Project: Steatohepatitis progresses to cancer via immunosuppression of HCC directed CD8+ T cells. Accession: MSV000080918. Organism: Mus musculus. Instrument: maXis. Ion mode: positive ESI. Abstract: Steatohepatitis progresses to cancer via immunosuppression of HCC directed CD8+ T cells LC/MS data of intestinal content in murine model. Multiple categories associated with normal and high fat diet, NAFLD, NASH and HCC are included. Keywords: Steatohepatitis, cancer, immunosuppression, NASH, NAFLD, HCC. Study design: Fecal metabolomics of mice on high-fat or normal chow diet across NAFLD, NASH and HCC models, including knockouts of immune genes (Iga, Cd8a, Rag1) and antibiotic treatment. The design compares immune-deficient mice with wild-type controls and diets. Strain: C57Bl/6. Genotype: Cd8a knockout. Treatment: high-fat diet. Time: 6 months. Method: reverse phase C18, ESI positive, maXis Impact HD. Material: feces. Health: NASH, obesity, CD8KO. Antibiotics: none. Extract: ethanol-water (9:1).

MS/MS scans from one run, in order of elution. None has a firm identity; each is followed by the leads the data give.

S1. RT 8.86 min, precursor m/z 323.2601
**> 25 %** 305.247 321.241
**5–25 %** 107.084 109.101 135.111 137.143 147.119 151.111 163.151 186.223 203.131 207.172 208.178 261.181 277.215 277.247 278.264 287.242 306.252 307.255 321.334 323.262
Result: Best ion formula, uncertain: C20H35O3+. (p = 0.63).
Peak formulas, by exact mass: 107.084 C8H11+; 109.101 C8H13+; 151.111 C10H15O+; 207.172 C14H23O+; 277.215 C18H29O2+ (C2H6O lost); 305.247 C20H33O2+ (H2O lost); 323.262 C20H35O3+ (precursor)

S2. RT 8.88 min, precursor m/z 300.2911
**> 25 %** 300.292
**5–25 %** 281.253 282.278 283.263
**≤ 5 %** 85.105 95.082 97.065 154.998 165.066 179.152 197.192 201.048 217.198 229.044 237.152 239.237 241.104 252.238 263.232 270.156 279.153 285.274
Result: Tentatively Palmitoylethanolamide, CCCCCCCCCCCCCCCC(=O)NCCO or a related isomer (C18H37NO2, [M+H]+).

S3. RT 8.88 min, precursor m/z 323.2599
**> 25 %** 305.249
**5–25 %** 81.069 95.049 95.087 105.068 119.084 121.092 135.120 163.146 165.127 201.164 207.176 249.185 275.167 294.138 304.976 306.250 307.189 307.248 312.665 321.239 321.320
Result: Best ion formula, uncertain: C20H35O3+. (p = 0.81).
Peak formulas, by exact mass: 81.069 C6H9+; 95.049 C6H7O+; 95.087 C7H11+; 105.068 C8H9+; 119.084 C9H11+; 165.127 C11H17O+; 207.176 C14H23O+; 249.185 C16H25O2+ (C4H10O lost); 305.249 C20H33O2+ (H2O lost)

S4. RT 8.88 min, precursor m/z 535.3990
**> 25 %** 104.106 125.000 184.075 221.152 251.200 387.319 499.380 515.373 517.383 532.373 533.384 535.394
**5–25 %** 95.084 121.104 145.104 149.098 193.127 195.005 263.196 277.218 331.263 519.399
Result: Losses from the precursor: 2 H2O to 499.380. Fragments with one fitting formula: 104.106 C5H14NO+. Often a marker: 104.106 (choline); isomers are possible.

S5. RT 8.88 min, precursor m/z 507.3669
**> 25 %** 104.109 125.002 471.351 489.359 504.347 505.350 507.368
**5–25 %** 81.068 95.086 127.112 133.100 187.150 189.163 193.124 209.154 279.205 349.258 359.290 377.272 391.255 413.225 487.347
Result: Best ion formula, uncertain: C30H51O6+.

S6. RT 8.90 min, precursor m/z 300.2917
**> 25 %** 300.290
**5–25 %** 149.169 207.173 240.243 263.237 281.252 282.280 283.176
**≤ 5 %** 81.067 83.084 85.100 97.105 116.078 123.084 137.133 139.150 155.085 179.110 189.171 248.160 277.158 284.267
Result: Best ion formula, uncertain: C18H38NO2+.

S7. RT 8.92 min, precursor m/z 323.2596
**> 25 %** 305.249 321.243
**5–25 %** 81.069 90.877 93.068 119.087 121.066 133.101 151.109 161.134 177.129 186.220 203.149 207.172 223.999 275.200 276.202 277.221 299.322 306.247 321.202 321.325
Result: Best ion formula, uncertain: C20H35O3+.

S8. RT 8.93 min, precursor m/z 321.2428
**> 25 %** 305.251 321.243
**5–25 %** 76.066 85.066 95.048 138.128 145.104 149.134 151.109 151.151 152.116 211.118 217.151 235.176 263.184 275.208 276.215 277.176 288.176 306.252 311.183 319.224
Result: Best ion formula, uncertain: C20H33O3+. This scan alone may not settle the call.

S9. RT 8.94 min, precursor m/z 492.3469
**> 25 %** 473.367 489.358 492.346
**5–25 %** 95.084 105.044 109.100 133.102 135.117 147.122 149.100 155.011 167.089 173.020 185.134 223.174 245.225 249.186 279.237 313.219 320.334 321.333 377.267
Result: Composition C25H51NO6P+; not identified further. This scan alone may not settle the call.

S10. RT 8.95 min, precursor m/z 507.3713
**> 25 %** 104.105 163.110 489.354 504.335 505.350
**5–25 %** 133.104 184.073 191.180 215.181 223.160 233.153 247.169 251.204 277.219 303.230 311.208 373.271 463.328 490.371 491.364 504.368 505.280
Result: Best ion formula, uncertain: C30H51O6+. This scan alone may not settle the call.

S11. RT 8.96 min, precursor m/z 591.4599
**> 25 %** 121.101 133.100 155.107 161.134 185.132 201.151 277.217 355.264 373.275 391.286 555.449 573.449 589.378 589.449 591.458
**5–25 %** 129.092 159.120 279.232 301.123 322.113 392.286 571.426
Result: Best ion formula, uncertain: C36H63O6+. (p = 0.58).
Peak formulas, by exact mass: 121.101 C9H13+; 129.092 C7H13O2+; 133.100 C10H13+; 155.107 C9H15O2+; 161.134 C12H17+; 185.132 C14H17+; 201.151 C11H21O3+; 277.217 C18H29O2+; 279.232 C18H31O2+; 373.275 C24H37O3+; 391.286 C24H39O4+; 573.449 C36H61O5+ (H2O lost); 591.458 C36H63O6+ (precursor)

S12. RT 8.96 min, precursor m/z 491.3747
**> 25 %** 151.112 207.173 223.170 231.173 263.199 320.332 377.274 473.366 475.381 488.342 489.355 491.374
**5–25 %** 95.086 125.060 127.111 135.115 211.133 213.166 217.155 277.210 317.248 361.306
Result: Best ion formula, uncertain: C30H51O5+.

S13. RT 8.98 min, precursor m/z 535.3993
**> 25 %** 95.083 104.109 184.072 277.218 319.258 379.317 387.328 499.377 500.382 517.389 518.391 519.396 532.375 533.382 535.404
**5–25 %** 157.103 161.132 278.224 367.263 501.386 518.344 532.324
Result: Losses from the precursor: H2O to 517.389, 2 H2O to 499.377.

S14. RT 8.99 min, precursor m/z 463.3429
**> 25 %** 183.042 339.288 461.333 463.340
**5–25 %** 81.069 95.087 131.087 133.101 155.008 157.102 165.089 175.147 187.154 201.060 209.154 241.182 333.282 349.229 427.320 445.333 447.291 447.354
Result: Best ion formula, uncertain: C28H47O5+. (p = 0.83).
Possible structures for C28H46O5 [M+H]+ (probability): CC(C)C(C)CC(O)C(C)C1CCC2(O)C3=CC(=O)C4CC(O)C(O)CC4(C)C3CCC12C (0.20); none of these (0.80)
Peak formulas, by exact mass: 81.069 C6H9+; 95.087 C7H11+; 133.101 C10H13+; 157.102 C12H13+; 165.089 C10H13O2+; 175.147 C13H19+; 183.042 C12H7O2+; 209.154 C13H21O2+; 241.182 C14H25O3+; 333.282 C22H37O2+; 339.288 C21H39O3+; 427.320 C28H43O3+ (2 H2O lost); 445.333 C28H45O4+ (H2O lost)

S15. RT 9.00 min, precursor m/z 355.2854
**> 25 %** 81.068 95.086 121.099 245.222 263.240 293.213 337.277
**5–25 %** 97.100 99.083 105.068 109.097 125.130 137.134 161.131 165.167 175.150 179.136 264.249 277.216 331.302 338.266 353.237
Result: Composition C21H39O4+; not identified further. Much of the strong signal is not assigned to this ion.

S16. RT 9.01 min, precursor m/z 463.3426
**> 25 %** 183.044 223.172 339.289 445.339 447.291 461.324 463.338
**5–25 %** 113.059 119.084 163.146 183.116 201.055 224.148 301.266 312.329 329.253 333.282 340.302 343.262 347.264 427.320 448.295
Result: Best ion formula, uncertain: C28H47O5+. (p = 0.69).
Peak formulas, by exact mass: 113.059 C6H9O2+; 119.084 C9H11+; 163.146 C12H19+; 183.044 C12H7O2+; 183.116 C14H15+; 201.055 C12H9O3+; 223.172 C14H23O2+; 333.282 C22H37O2+; 339.289 C21H39O3+; 343.262 C23H35O2+; 427.320 C28H43O3+ (2 H2O lost); 463.338 C28H47O5+ (precursor)

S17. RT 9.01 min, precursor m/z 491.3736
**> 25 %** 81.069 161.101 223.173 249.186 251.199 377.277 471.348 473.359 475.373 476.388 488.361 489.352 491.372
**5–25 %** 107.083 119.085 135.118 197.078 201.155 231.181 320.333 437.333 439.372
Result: Best ion formula, uncertain: C30H51O5+. Much of the strong signal is not assigned to this ion.

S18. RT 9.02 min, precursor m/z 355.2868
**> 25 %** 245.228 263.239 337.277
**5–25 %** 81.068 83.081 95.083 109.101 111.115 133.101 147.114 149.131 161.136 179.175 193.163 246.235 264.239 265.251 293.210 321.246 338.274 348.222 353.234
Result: Likely the lipid MG 18:2 (C21H38O4, [M+H]+). (p = 0.76).
Peak formulas, by exact mass: 109.101 C8H13+; 133.101 C10H13+; 149.131 C11H17+; 245.228 C18H29+; 263.239 C18H31O+ (C3H8O3 lost); 265.251 C18H33O+ (C3H6O3 lost); 293.210 C18H29O3+ (C3H10O lost); 337.277 C21H37O3+ (H2O lost)

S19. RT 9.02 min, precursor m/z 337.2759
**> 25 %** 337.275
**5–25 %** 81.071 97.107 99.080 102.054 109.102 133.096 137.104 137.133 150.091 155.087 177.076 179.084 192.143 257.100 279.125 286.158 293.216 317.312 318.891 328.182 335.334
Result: Best ion formula, uncertain: C21H37O3+. This scan alone may not settle the call.

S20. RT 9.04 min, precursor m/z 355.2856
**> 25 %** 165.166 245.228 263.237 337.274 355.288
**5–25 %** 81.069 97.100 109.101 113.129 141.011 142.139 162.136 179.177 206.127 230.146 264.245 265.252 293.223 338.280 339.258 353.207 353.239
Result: Tentatively the lipid MG 18:2 (C21H38O4, [M+H]+). (p = 0.65).
Peak formulas, by exact mass: 81.069 C6H9+; 97.100 C7H13+; 109.101 C8H13+; 179.177 C13H23+; 245.228 C18H29+; 263.237 C18H31O+ (C3H8O3 lost); 265.252 C18H33O+ (C3H6O3 lost); 337.274 C21H37O3+ (H2O lost); 355.288 C21H39O4+ (precursor)

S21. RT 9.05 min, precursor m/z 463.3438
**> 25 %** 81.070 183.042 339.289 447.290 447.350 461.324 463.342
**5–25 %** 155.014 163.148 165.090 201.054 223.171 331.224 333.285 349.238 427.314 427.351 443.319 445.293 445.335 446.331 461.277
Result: Best ion formula, uncertain: C28H47O5+. This scan alone may not settle the call.

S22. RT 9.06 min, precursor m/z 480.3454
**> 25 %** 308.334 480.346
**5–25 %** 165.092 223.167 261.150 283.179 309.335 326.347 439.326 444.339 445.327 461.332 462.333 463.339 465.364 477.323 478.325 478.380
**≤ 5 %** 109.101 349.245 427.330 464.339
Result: Best ion formula, uncertain: C24H51NO6P+. This scan alone may not settle the call.
